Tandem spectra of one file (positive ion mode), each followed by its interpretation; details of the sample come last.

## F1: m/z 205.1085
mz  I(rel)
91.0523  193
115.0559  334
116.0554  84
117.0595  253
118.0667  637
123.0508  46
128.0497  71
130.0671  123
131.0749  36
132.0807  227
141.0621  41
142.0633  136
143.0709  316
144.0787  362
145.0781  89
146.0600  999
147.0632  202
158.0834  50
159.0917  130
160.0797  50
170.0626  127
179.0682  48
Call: Reads as calcium adduct ion (CaC6H19N3O2+). Confidence 0.71. It comes off at 1.7 min.

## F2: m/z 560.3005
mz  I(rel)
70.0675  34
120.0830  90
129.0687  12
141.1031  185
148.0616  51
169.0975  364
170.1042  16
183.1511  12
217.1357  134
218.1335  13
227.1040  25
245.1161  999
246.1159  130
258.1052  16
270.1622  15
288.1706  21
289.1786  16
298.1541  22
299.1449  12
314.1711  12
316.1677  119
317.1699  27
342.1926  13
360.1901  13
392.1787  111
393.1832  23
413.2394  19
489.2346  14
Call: C24H42N5O10+; most likely C24H41N5O10 as [M+H]+. No structure assigned. A better scan would help confirm this. Confidence 0.77. It comes off at 2.4 min.
Peak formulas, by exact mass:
392.1787 C14H26N5O8+
217.1357 C13H17N2O+
169.0975 C8H13N2O2+
141.1031 C7H13N2O+
Chance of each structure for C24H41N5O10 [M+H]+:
CCC(C)C(NC(=O)C(CCC(=O)O)NC(=O)C(N)C(C)O)C(=O)N1CCCC1C(=O)NC(C(=O)O)C(C)O (in silico) (0.09)
CC(C)CC(NC(=O)C(CCC(=O)O)NC(=O)C(N)C(C)O)C(=O)N1CCCC1C(=O)NC(C(=O)O)C(C)O (in silico) (0.05)
none of these (0.86)

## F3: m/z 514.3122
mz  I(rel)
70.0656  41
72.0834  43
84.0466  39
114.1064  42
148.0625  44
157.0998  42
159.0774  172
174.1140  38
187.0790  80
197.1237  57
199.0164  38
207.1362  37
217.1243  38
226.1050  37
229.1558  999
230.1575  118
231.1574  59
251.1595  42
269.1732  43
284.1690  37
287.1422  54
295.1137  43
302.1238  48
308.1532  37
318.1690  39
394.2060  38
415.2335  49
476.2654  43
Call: Best ion formula, uncertain: C25H44N3O8+. Confidence 0.58. It comes off at 2.4 min.
Peak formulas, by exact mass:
415.2335 C21H35O8+ loss of C4H9N3
302.1238 C13H20NO7+
295.1137 C10H19N2O8+
287.1422 C9H23N2O8+
251.1595 C10H23N2O5+
229.1558 C11H21N2O3+
159.0774 C6H11N2O3+
157.0998 C12H13+
70.0656 C4H8N+

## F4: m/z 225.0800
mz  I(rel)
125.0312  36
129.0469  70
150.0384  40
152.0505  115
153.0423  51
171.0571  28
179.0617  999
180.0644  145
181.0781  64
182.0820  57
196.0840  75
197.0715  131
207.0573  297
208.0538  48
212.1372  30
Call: Best ion formula, uncertain: C12H9N4O+. It comes off at 2.8 min.

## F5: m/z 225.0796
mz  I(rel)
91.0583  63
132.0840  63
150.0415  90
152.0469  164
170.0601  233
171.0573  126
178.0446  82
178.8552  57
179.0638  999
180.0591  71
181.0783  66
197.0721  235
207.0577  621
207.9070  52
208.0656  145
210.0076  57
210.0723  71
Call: Best ion formula, uncertain: C12H9N4O+. Some main peaks are unassigned, so the spectrum may be mixed. It comes off at 2.8 min.

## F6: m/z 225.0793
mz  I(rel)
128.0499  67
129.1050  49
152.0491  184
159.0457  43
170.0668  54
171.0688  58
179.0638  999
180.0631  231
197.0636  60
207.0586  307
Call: Best ion formula, uncertain: C12H9N4O+. Some main peaks are unassigned, so the spectrum may be mixed. It comes off at 2.9 min.

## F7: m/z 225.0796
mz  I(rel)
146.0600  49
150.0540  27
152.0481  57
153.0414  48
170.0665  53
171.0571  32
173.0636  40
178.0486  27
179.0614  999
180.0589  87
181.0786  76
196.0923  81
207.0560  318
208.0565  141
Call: Best ion formula, uncertain: C12H9N4O+. It comes off at 3.0 min.

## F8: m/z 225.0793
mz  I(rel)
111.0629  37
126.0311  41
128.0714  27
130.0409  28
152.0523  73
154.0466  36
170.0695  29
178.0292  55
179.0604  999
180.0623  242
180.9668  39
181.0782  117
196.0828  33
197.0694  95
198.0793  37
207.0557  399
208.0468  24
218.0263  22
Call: Best ion formula, uncertain: C12H9N4O+. It comes off at 3.0 min.

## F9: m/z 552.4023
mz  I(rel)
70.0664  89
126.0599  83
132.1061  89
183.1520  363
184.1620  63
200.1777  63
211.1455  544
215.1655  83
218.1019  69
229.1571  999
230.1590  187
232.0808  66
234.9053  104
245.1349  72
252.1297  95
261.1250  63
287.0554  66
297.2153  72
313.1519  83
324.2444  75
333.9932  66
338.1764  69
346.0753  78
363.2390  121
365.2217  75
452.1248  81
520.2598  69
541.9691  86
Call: Best ion formula, uncertain: C30H54N3O6+. Confidence 0.56. It comes off at 3.1 min.
Peak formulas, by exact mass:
297.2153 C16H29N2O3+
245.1349 C19H17+
232.0808 C9H14NO6+
218.1019 C9H16NO5+
215.1655 C12H23O3+
70.0664 C4H8N+

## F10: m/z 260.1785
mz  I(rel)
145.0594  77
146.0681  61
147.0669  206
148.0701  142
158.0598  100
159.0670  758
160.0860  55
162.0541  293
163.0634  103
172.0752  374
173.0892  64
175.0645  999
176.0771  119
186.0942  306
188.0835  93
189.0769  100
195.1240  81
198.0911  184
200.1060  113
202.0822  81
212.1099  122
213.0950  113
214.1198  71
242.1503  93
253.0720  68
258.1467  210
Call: Best ion formula, uncertain: C15H22N3O+. This spectrum alone may not be enough to confirm it. It comes off at 3.1 min.

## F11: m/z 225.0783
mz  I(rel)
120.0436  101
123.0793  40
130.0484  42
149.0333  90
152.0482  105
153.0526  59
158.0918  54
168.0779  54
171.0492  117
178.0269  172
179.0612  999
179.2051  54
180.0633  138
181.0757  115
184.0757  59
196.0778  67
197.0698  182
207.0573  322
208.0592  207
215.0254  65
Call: Best ion formula, uncertain: C12H9N4O+. It comes off at 3.2 min.

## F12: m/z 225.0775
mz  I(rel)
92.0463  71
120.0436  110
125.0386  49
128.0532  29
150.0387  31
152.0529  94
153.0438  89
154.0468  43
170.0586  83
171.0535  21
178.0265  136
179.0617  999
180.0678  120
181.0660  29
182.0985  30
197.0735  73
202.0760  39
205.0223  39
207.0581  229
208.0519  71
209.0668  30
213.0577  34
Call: Best ion formula, uncertain: C12H9N4O+. It comes off at 3.2 min.

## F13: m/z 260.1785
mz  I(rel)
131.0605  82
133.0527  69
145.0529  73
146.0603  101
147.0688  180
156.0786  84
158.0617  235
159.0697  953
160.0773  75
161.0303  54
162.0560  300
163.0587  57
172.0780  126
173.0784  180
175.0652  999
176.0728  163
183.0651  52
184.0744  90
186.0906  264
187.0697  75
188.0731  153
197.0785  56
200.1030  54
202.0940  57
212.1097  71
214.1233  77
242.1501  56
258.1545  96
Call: Best ion formula, uncertain: C15H22N3O+. This spectrum alone may not be enough to confirm it. It comes off at 3.3 min.

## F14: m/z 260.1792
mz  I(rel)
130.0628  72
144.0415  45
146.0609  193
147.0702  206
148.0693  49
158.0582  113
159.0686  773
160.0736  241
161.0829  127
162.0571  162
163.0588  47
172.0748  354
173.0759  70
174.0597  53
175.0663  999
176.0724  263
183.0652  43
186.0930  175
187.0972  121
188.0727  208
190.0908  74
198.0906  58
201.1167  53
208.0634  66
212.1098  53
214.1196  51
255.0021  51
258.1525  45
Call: Best ion formula, uncertain: C15H22N3O+. This spectrum alone may not be enough to confirm it. It comes off at 3.3 min.

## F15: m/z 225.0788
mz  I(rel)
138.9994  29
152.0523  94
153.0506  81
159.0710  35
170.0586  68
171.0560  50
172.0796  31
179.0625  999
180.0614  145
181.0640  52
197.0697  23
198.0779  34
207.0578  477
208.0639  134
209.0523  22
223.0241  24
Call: Best ion formula, uncertain: C12H9N4O+. Some main peaks are unassigned, so the spectrum may be mixed. It comes off at 3.3 min.

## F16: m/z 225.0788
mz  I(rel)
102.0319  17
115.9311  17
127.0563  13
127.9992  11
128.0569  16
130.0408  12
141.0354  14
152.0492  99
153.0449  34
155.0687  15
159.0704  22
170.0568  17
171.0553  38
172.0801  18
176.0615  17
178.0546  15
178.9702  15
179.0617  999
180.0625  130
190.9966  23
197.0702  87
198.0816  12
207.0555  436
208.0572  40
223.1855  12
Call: Best ion formula, uncertain: C12H9N4O+. It comes off at 3.4 min.

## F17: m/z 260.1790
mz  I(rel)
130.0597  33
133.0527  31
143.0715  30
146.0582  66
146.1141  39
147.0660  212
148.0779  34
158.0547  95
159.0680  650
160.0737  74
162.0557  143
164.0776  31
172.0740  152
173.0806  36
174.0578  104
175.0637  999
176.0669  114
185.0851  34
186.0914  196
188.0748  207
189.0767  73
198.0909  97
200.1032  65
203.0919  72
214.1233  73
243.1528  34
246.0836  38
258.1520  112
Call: Best ion formula, uncertain: C15H22N3O+. This spectrum alone may not be enough to confirm it. It comes off at 3.4 min.

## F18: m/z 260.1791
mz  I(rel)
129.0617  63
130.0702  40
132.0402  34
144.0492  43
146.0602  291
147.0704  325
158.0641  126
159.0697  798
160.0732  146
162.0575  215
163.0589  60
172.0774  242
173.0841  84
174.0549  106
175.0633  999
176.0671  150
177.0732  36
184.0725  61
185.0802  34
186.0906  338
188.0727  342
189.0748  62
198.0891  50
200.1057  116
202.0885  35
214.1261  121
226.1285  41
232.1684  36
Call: Best ion formula, uncertain: C15H22N3O+. This spectrum alone may not be enough to confirm it. It comes off at 3.5 min.

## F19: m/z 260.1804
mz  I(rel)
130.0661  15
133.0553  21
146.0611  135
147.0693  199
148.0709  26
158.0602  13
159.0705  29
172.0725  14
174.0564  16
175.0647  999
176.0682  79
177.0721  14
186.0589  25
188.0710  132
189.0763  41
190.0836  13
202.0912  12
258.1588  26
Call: Reads as calcium adduct ion (CaC11H28N2O2+). Confidence 0.64. It comes off at 4.1 min.

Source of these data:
Organism or sample type: Pseudomonas aeruginosa
MS platform: microTOF LC
Preparation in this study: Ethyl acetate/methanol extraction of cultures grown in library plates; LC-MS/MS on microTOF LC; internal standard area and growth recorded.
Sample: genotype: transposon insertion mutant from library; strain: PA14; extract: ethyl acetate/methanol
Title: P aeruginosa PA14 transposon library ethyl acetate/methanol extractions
